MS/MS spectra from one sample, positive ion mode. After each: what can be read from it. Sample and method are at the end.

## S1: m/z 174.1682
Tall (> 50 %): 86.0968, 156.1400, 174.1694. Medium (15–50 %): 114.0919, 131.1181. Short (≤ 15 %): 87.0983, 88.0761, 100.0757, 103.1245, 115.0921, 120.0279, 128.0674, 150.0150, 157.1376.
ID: Formula: undetermined. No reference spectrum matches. Elutes at 0.5 min.

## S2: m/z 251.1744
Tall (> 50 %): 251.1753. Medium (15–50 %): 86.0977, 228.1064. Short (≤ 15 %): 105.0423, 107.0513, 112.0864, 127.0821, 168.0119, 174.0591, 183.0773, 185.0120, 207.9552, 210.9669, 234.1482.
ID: Ion formula C14H23N2O2+; adduct and structure open. This scan alone may not settle the call. Elutes at 0.9 min.

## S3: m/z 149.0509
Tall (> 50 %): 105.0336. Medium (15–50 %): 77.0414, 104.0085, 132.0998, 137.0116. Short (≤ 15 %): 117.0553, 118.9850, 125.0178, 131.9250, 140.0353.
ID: Formula: undetermined. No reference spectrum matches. Elutes at 1.3 min.

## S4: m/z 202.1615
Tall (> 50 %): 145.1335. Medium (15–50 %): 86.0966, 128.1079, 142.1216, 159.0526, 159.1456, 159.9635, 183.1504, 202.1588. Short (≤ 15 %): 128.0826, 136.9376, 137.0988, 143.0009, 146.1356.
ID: Low-mass fragments fit 86.0966 C5H12N+. Commonly read as 86.0966 (leucine or isoleucine immonium), though other structures fit. Formula: undetermined. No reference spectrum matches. Elutes at 1.3 min.

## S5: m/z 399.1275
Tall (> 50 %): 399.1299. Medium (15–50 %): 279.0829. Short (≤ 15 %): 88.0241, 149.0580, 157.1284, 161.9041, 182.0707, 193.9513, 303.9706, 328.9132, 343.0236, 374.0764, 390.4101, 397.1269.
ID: Ion formula C17H20N4NaO6+; adduct and structure open. This ion alone may not settle the call. Elutes at 2.3 min.

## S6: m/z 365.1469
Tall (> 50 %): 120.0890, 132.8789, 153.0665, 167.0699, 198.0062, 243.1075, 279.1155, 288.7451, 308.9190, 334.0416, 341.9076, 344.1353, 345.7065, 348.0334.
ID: Best ion formula, uncertain: C19H22N2NaO4+. This ion alone may not settle the call. Elutes at 2.5 min.

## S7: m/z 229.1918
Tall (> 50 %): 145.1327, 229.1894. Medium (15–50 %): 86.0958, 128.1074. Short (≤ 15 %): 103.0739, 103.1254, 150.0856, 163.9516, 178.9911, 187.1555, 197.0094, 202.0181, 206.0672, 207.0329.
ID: Low-mass fragments fit 128.1074 C7H14NO+, 86.0958 C5H12N+. Commonly read as 86.0958 (leucine or isoleucine immonium), though other structures fit. Formula: undetermined. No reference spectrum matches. Elutes at 2.6 min.

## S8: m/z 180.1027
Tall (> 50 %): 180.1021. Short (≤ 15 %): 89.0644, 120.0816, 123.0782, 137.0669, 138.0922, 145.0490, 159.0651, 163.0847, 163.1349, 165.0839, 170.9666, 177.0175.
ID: Likely formula C10H13NO2 ([M+H]+, ion C10H14NO2+). Elutes at 2.7 min.

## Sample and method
Sample origin: Homo sapiens
MS platform: impact
Material: feces
Clinical group: healthy
Time: day 2
Method: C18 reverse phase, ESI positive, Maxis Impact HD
Extract: ethanol-water (9:1)
Dataset: Malawi Legume Study
Keywords: Stool, metabolomics
